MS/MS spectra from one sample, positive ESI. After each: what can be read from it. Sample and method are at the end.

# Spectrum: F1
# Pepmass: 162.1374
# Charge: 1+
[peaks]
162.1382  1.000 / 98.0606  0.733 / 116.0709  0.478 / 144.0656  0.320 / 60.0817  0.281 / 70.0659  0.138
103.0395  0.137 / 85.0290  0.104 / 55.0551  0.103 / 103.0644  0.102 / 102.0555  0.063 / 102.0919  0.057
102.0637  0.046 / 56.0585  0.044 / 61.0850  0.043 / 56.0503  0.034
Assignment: Fragments with one fitting formula: 102.0919 C5H12NO+. No confident formula. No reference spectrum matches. The spectrum may be mixed. It comes off at 9.9 min.

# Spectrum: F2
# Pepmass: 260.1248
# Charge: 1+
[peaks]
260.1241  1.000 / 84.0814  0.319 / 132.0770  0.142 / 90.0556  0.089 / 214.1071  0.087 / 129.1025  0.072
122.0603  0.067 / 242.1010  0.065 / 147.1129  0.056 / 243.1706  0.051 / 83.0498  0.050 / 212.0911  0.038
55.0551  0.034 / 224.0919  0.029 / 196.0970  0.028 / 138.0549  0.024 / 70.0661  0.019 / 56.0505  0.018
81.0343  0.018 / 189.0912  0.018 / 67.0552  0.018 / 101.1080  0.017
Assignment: C10H18N3O5+; most likely C10H17N3O5 as [M+H]+. No structure assigned. This scan alone may not settle the call. Estimated probability 0.71. The spectrum may be mixed. It comes off at 10.0 min.
Assigned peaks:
  55.0551: C4H7+
  56.0505: C3H6N+
  67.0552: C5H7+
  70.0661: C4H8N+
  81.0343: C5H5O+
  83.0498: C5H7O+
  84.0814: C5H10N+
  90.0556: C3H8NO2+
  101.1080: C5H13N2+
  122.0603: C7H8NO+
  129.1025: C6H13N2O+
  132.0770: C4H10N3O2+
  138.0549: C7H8NO2+
  147.1129: C6H15N2O2+
  260.1241: precursor

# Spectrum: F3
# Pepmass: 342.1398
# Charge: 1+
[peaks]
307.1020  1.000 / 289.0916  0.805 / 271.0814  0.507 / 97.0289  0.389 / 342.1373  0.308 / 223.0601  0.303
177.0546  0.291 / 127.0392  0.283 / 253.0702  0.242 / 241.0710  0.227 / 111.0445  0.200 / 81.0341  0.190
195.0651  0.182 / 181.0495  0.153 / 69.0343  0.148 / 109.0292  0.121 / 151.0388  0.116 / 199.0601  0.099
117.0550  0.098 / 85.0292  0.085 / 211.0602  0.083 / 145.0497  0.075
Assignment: C12H24NO10+; most likely C12H20O10 as [M+NH4]+. No structure assigned. Estimated probability 0.87. It comes off at 10.2 min.
Assigned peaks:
  69.0343: C4H5O+
  81.0341: C5H5O+
  85.0292: C4H5O2+
  97.0289: C5H5O2+
  109.0292: C6H5O2+
  111.0445: C6H7O2+
  117.0550: C5H9O3+
  127.0392: C6H7O3+
  145.0497: C6H9O4+
  151.0388: C8H7O3+
  177.0546: C10H9O3+
  181.0495: C9H9O4+
  195.0651: C10H11O4+
  199.0601: C9H11O5+
  211.0602: C10H11O5+
  223.0601: C11H11O5+
  241.0710: C11H13O6+
  253.0702: C12H13O6+ (H11NO4 lost)
  271.0814: C12H15O7+ (H9NO3 lost)
  289.0916: C12H17O8+ (2 H2O + NH3 lost)
  307.1020: C12H19O9+ (H2O + NH3 lost)
  342.1373: precursor

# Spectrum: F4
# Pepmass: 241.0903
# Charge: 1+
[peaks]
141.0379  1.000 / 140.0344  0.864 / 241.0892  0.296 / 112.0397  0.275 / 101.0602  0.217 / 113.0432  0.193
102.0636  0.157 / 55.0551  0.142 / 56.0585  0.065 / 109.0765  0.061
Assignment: C11H14NO5+; most likely C11H13NO5 as [M+H]+. No structure assigned. What was isolated is the M+1 isotope of that ion. Estimated probability 0.88. It comes off at 10.6 min.

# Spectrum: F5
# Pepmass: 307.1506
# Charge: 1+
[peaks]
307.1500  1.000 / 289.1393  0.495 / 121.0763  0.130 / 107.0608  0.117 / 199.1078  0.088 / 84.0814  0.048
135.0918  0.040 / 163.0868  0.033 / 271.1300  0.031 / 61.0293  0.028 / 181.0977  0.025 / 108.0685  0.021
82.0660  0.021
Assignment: C12H23N2O7+; most likely C12H22N2O7 as [M+H]+. No structure assigned. This scan alone may not settle the call. Estimated probability 0.77. It comes off at 11.1 min.
Assigned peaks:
  61.0293: C2H5O2+
  82.0660: C5H8N+
  84.0814: C5H10N+
  107.0608: C6H7N2+
  121.0763: C7H9N2+
  135.0918: C8H11N2+
  163.0868: C9H11N2O+
  181.0977: C9H13N2O2+
  199.1078: C9H15N2O3+
  271.1300: C12H19N2O5+ (2 H2O lost)
  289.1393: C12H21N2O6+ (H2O lost)
  307.1500: precursor

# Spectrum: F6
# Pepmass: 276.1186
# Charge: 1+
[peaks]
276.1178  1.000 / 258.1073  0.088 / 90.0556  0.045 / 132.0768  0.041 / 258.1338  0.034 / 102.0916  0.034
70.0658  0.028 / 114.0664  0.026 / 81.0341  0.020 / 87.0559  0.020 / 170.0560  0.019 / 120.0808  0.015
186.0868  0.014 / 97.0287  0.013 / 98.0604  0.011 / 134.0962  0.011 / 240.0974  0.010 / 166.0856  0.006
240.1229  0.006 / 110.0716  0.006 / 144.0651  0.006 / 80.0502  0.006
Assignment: Best ion formula, uncertain: C10H18N3O6+. Estimated probability 0.59. It comes off at 11.2 min.
Assigned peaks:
  70.0658: C4H8N+
  80.0502: C5H6N+
  81.0341: C5H5O+
  87.0559: C3H7N2O+
  90.0556: C3H8NO2+
  97.0287: C5H5O2+
  98.0604: C5H8NO+
  102.0916: C5H12NO+
  110.0716: C5H8N3+
  114.0664: C4H8N3O+
  120.0808: C8H10N+
  132.0768: C4H10N3O2+
  134.0962: C9H12N+
  144.0651: C6H10NO3+
  166.0856: C9H12NO2+
  170.0560: C6H8N3O3+
  186.0868: C7H12N3O3+ (C3H6O3 lost)
  240.0974: C10H14N3O4+ (2 H2O lost)
  276.1178: precursor

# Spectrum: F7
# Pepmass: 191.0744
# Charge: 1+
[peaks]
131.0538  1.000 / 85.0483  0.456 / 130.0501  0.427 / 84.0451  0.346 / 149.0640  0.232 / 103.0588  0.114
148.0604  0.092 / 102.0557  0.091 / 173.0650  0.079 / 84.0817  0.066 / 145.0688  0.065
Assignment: Composition C7H12NO5+; not identified further. What was isolated is the M+1 isotope of that ion. It comes off at 11.4 min.

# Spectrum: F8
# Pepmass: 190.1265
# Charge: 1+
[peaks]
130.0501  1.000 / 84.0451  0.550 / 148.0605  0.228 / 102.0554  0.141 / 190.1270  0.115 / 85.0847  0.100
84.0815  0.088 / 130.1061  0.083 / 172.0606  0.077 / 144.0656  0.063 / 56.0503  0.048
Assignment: Fragments with one fitting formula: 84.0815 C5H10N+. No confident formula. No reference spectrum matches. The spectrum may be mixed. It comes off at 11.5 min.

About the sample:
Organism or sample type: Homo sapiens
Acquired on: Thermo Q Exactive HF hybrid Orbitrap
Clinical group: not peanut allergic (tolerant)
Material: feces
This injection: chromatography: HILIC; SeQuant ZIC-pHILIC (150 x 2.1 mm,5um); allergic infant: Tolerant 8 yrs
Title: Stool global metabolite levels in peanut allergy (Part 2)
